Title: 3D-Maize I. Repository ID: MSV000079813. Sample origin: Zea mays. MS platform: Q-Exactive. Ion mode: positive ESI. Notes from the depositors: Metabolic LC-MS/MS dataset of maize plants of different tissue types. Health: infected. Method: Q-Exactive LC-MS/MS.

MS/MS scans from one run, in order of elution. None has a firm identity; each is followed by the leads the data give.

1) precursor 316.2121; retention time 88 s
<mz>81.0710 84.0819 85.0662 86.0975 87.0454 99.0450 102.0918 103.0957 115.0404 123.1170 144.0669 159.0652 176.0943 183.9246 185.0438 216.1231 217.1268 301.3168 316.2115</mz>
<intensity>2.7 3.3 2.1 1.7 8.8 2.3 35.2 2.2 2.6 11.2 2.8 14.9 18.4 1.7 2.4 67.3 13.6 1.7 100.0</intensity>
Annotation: Tentatively COC(=O)CCC(=O)OCCN1C(C)(C)CC(O)CC1(C)C or a related isomer (C16H29NO5, [M+H]+). This scan alone may not settle the call. Confidence 0.52.
Annotated peaks: 81.0710 = C6H9+; 84.0819 = C5H10N+; 102.0918 = C5H12NO+; 123.1170 = C9H15+; 144.0669 = C6H10NO3+; 159.0652 = C7H11O4+; 216.1231 = C10H18NO4+; 316.2115 = C16H30NO5+ precursor
Ranked candidates for C16H29NO5 [M+H]+: COC(=O)CCC(=O)OCCN1C(C)(C)CC(O)CC1(C)C (0.29); C=C(CC(=O)OC)OOCCN1C(C)(C)CC(O)CC1(C)C (0.06); COC(=O)CCC(=O)OCCN1C(C)(C)CCC(O)C1(C)C (0.04); COC(=O)CCC(=O)OC1CC(C)(C)N(CCO)C(C)(C)C1 (in silico) (0.03); none of these (0.58)

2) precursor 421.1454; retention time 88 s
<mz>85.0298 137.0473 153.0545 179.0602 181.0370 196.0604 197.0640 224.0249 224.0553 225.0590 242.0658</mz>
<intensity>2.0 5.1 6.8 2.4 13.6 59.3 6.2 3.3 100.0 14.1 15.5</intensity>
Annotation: Likely COc1ccc2c(c1OC)OC(OC1OC(CO)C(O)C(O)C1O)C(=O)N2O or a close isomer (C16H21NO11, [M+NH4]+). Likely class: Organooxygen compounds. Confidence 0.72.
Annotated peaks: 153.0545 = C8H9O3+; 181.0370 = C8H7NO4+•; 196.0604 = C9H10NO4+; 224.0553 = C10H10NO5+; 242.0658 = C10H12NO6+
Ranked candidates for C16H21NO11 [M+NH4]+: COc1ccc2c(c1OC)OC(OC1OC(CO)C(O)C(O)C1O)C(=O)N2O (0.72); none of these (0.28)

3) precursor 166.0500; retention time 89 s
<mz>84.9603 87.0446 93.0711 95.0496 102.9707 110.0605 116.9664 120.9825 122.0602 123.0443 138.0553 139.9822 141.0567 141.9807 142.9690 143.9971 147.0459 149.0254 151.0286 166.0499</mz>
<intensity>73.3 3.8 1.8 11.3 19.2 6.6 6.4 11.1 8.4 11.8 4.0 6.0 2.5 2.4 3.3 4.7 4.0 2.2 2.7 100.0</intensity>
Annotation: Ion formula C8H8NO3+; adduct and structure open. May be an in-source fragment.

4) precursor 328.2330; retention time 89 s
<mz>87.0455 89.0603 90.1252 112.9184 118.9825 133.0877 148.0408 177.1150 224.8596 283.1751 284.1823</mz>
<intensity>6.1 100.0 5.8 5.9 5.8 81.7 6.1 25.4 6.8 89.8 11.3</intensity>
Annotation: Best ion formula, uncertain: C14H34NO7+. Likely class: Organooxygen compounds. This scan alone may not settle the call. Confidence 0.81.
Annotated peaks: 89.0603 = C4H9O2+; 177.1150 = C11H15NO+•; 283.1751 = C12H27O7+ (C2H7N lost)

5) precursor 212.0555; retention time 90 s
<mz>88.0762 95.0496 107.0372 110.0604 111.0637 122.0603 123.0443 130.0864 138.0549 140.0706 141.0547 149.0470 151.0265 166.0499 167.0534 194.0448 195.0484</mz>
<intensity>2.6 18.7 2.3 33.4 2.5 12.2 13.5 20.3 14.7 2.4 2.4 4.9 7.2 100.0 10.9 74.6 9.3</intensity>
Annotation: Likely DIMBOA, COc1ccc2c(c1)OC(O)C(=O)N2O (C9H9NO5, [M+H]+). Likely class: Benzoxazines. Confidence 0.79.
Annotated peaks: 95.0496 = C6H7O+; 110.0604 = C6H8NO+; 122.0603 = C7H8NO+ (C2H2O4 lost); 123.0443 = C7H7O2+ (C2H3NO3 lost); 138.0549 = C7H8NO2+ (C2H2O3 lost); 166.0499 = C8H8NO3+ (CH2O2 lost); 194.0448 = C9H8NO4+ (H2O lost)
Ranked candidates for C9H9NO5 [M+H]+: DIMBOA, COc1ccc2c(c1)OC(O)C(=O)N2O (0.79); none of these (0.21)

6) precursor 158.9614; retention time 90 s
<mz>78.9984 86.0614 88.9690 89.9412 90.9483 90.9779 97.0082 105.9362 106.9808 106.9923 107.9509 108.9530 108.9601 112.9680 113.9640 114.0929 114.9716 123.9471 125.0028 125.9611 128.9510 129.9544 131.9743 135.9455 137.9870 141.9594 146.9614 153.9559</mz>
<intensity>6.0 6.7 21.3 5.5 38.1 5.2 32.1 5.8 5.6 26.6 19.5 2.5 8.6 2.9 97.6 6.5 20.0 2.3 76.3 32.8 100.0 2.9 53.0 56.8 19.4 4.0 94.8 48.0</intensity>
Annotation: Reads as inorganic or metal-containing ion. Confidence 0.80.

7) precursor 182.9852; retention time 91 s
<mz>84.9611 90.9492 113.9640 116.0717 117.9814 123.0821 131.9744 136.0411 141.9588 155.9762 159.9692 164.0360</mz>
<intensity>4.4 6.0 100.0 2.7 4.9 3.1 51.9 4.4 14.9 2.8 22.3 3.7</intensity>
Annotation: Reads as inorganic or metal-containing ion. Confidence 0.80.

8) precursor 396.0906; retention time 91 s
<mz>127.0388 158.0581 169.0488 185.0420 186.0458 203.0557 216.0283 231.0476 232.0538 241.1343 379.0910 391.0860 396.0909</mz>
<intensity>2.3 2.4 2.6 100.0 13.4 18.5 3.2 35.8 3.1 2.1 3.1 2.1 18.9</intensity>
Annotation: Likely DIMBOA + O-Hex, COc1ccc2c(c1)OC(OC1OC(CO)C(O)C(O)C1O)C(=O)N2O or a close isomer (C15H19NO10, [M+Na]+). Confidence 0.84.
Annotated peaks: 185.0420 = C6H10NaO5+; 203.0557 = C8H11O6+; 231.0476 = C7H12NaO7+; 396.0909 = C15H19NNaO10+ precursor
Ranked candidates for C15H19NO10 [M+Na]+: DIMBOA + O-Hex, COc1ccc2c(c1)OC(OC1OC(CO)C(O)C(O)C1O)C(=O)N2O (0.84); none of these (0.16)

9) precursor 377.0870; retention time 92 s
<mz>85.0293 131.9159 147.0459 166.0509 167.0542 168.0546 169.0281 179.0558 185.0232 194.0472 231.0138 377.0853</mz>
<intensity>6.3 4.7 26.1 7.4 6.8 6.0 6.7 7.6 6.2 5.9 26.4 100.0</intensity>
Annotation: Best ion formula, uncertain: C18H17O9+.

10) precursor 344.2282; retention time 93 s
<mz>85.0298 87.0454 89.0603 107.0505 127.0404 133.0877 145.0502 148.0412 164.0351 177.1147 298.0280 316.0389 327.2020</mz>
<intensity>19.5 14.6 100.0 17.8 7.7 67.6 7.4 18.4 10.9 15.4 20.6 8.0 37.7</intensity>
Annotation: Best ion formula, uncertain: C14H34NO8+. The call may need more than this one scan.

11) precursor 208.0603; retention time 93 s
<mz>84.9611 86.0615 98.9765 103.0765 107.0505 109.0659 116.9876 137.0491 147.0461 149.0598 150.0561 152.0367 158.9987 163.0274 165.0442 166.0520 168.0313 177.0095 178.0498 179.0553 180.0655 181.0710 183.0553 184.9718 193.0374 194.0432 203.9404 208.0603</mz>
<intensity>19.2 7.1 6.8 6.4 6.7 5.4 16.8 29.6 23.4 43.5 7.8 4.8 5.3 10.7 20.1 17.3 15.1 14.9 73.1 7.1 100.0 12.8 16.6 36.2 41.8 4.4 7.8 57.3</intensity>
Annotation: Ion formula C10H10NO4+; adduct and structure open. This scan alone may not settle the call. Confidence 0.94.
Annotated peaks: 109.0659 = C7H9O+ (C3HNO3 lost); 149.0598 = C9H9O2+ (CHNO2 lost); 150.0561 = C8H8NO2+ (C2H2O2 lost); 163.0274 = C8H5NO3+•; 178.0498 = C9H8NO3+ (CH2O lost); 180.0655 = C9H10NO3+ (CO lost); 193.0374 = C9H7NO4+•; 208.0603 = C10H10NO4+ precursor

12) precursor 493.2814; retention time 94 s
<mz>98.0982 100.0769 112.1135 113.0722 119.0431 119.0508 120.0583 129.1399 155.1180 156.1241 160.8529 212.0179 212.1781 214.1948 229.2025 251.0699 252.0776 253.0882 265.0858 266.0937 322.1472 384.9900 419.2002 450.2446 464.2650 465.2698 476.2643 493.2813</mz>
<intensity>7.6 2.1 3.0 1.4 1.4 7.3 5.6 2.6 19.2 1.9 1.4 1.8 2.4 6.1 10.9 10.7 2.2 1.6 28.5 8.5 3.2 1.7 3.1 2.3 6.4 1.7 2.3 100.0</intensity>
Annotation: Tentatively O=C1C2c3cc(ccc3OC2c2ccc(O)cc2)C2CC(O)=NCCCN1CCCCNCCCN2 or a related isomer (C28H36N4O4, [M+H]+). Likely class: 2-arylbenzofuran flavonoids. This scan alone may not settle the call. Confidence 0.51.
Annotated peaks: 100.0769 = C5H10NO+; 113.0722 = C5H9N2O+; 129.1399 = C7H17N2+; 155.1180 = C8H15N2O+; 229.2025 = C11H25N4O+; 252.0776 = C14H10N3O2+; 265.0858 = C17H13O3+; 266.0937 = C15H12N3O2+; 493.2813 = C28H37N4O4+ precursor
Ranked candidates for C28H36N4O4 [M+H]+: O=C1C2c3cc(ccc3OC2c2ccc(O)cc2)C2CC(O)=NCCCN1CCCCNCCCN2 (0.30); O=C1CC2NCCCCNCCCN(CCCN1)C(=O)C1c3cc2ccc3OC1c1ccc(O)cc1 (0.07); O=C1CC2NCCCNCCCCN(CCCN1)C(=O)C=Cc1ccc(O)c(c1)Oc1ccc2cc1 (0.06); O=C1CC2NCCCNCCCCN(CCCN1)C(=O)C1c3c(cccc32)OC1c1ccc(O)cc1 (0.05); none of these (0.52)

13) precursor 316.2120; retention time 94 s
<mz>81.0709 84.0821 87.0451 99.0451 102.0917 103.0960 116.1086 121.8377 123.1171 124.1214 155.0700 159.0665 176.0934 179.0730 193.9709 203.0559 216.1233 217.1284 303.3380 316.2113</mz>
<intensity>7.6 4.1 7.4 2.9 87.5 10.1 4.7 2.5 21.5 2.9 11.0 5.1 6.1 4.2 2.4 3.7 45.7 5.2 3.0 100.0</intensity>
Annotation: [M+H]+ of C16H29NO5; best candidate, uncertain: COC(=O)CCC(=O)OCCN1C(C)(C)CC(O)CC1(C)C. Likely class: Fatty Acyls. Confidence 0.60.
Annotated peaks: 81.0709 = C6H9+; 87.0451 = C4H7O2+; 102.0917 = C5H12NO+; 123.1171 = C9H15+; 155.0700 = C8H11O3+; 159.0665 = C7H11O4+; 216.1233 = C10H18NO4+; 316.2113 = C16H30NO5+ precursor
Ranked candidates for C16H29NO5 [M+H]+: COC(=O)CCC(=O)OCCN1C(C)(C)CC(O)CC1(C)C (0.60); C=C(CC(=O)OC)OOCCN1C(C)(C)CC(O)CC1(C)C (0.07); COC(=O)CCC(=O)OCCN1C(C)(C)CCC(O)C1(C)C (0.05); none of these (0.28)

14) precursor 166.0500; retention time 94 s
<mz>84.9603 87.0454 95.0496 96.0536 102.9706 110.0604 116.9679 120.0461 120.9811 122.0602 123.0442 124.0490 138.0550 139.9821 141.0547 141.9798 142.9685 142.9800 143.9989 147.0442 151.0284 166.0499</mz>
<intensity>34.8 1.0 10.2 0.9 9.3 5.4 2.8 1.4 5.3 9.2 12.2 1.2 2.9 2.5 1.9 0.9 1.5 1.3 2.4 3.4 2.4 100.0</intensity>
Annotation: Ion formula C8H8NO3+; adduct and structure open. May be an in-source fragment.

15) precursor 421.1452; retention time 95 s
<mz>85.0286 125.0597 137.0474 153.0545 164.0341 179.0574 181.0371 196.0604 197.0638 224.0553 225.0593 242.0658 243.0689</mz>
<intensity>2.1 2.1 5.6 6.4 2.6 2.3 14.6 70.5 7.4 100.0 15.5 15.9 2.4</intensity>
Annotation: Likely COc1ccc2c(c1OC)OC(OC1OC(CO)C(O)C(O)C1O)C(=O)N2O or a close isomer (C16H21NO11, [M+NH4]+). Likely class: Organooxygen compounds. Confidence 0.72.
Annotated peaks: 153.0545 = C8H9O3+; 181.0371 = C8H7NO4+•; 196.0604 = C9H10NO4+; 224.0553 = C10H10NO5+; 242.0658 = C10H12NO6+
Ranked candidates for C16H21NO11 [M+NH4]+: COc1ccc2c(c1OC)OC(OC1OC(CO)C(O)C(O)C1O)C(=O)N2O (0.72); none of these (0.28)
